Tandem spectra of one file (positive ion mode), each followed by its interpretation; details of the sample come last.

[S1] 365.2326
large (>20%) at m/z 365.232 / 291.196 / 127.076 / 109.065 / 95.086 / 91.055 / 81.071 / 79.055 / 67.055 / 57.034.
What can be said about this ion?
Tentative composition C21H33O5+. CE 27.5.
Fragment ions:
- 57.034 C3H5O+
- 67.055 C5H7+
- 79.055 C6H7+
- 81.071 C6H9+
- 91.055 C7H7+
- 95.086 C7H11+
- 109.065 C7H9O+
- 127.076 C7H11O2+
- 291.196 C18H27O3+ loss of C3H6O2
- 365.232 C21H33O5+ (precursor)

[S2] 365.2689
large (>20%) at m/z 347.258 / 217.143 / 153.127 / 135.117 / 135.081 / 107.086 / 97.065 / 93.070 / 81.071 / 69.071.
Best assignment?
Ion C22H37O4+, likely [M+H]+ of C22H36O4; structure open. CE 27.5.
Fragment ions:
- 69.071 C5H9+
- 81.071 C6H9+
- 93.070 C7H9+
- 97.065 C6H9O+
- 107.086 C8H11+
- 135.081 C9H11O+
- 135.117 C10H15+
- 153.127 C10H17O+
- 217.143 C11H21O4+ loss of C11H16
- 347.258 C22H35O3+ loss of H2O

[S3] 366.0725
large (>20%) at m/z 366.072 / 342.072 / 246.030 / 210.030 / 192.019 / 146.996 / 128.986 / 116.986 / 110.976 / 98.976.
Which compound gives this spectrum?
No confident formula. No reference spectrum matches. CE 27.5.

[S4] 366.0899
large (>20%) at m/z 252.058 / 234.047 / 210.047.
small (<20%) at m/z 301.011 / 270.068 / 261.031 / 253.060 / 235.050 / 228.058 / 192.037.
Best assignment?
Neutral losses: C5H8O4 to 234.047. No confident formula. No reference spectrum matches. CE 27.5.

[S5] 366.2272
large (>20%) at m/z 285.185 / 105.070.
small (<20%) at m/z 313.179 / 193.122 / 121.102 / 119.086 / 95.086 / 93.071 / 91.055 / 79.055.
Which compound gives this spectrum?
Tentative composition C20H32NO5+. CE 27.5.
Fragment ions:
- 79.055 C6H7+
- 91.055 C7H7+
- 93.071 C7H9+
- 105.070 C8H9+
- 119.086 C9H11+
- 193.122 C12H17O2+ loss of C8H15NO3
- 285.185 C19H25O2+ loss of CH7NO3

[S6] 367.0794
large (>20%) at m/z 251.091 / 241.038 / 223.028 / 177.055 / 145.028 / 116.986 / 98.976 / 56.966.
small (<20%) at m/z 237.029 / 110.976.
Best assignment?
No confident formula. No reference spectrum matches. CE 27.5.

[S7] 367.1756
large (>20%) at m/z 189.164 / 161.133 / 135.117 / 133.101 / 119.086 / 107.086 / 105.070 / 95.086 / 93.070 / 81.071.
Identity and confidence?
Formula candidates: C19H27O7+ 0.73. If C19H27O7+: assigned ions: 189.164 C14H21+, 161.133 C12H17+, 135.117 C10H15+, 133.101 C10H13+, 119.086 C9H11+, 107.086 C8H11+, 105.070 C8H9+, 95.086 C7H11+, 93.070 C7H9+, 81.071 C6H9+. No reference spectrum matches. CE 27.5.

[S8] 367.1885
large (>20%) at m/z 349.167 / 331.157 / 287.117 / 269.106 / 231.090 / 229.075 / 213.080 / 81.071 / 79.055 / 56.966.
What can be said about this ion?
Likely metal adduct ion. CE 27.5.

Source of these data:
Study organism: Sagittaria trifolia
Instrument: Q Exactive
Data set: Reference metabolome of Sagittaria trifolia, several tissues, redundant spectra removed
